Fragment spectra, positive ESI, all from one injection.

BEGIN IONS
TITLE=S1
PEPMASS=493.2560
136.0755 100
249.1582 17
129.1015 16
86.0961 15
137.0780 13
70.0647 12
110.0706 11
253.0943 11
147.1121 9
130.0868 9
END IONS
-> Fragments with one fitting formula: 147.1121 C6H15N2O2+, 130.0868 C6H12NO2+, 110.0706 C5H8N3+, 86.0961 C5H12N+, 70.0647 C4H8N+. Eluted at 2.7 min.

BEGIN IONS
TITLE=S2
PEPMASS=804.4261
804.4229 100 C37H58N9O11+ precursor
331.1982 43
418.2309 24
159.0913 17 C10H11N2+
234.1455 14
400.2216 7
173.0909 7 C7H13N2O3+
332.1953 6
605.2936 6
201.1240 6 C9H17N2O3+
END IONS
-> Tentative composition C37H58N9O11+. (p = 0.59). Eluted at 2.8 min.

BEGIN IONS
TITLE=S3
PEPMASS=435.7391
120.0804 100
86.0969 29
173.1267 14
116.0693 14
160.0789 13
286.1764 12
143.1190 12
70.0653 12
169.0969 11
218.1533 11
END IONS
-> Fragments with one fitting formula: 120.0804 C8H10N+, 116.0693 C5H10NO2+, 86.0969 C5H12N+, 70.0653 C4H8N+. Eluted at 3.3 min.

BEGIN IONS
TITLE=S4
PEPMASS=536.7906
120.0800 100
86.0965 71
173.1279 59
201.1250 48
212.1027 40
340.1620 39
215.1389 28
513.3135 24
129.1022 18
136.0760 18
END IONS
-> Fragments with one fitting formula: 136.0760 C8H10NO+, 129.1022 C6H13N2O+, 120.0800 C8H10N+, 86.0965 C5H12N+. Eluted at 3.4 min.

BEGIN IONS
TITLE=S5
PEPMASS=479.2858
120.0806 100 C8H10N+
129.0664 36 C5H9N2O2+
200.1028 23 C8H14N3O3+
86.0949 22
157.1329 20 C8H17N2O+
279.1696 14 C15H23N2O3+
173.0929 12
185.1284 11 C9H17N2O2+
110.0702 10 C5H8N3+
155.0810 10 C7H11N2O2+
END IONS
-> Ion C24H39N4O6+, likely [M+H]+ of C24H38N4O6; structure open. A better scan would help confirm this. (p = 0.90). Eluted at 3.5 min.

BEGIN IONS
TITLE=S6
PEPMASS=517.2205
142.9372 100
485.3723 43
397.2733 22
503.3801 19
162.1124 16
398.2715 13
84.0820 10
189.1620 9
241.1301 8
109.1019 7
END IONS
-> Fragments with one fitting formula: 162.1124 C7H16NO3+, 109.1019 C8H13+. Eluted at 4.9 min.

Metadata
Species: Acinonyx jubatus
MS platform: maXis
Treatment: original diet (Special Beef)
Material: feces
Health: unhealthy
Method: C18 positive ESI maXis
Title: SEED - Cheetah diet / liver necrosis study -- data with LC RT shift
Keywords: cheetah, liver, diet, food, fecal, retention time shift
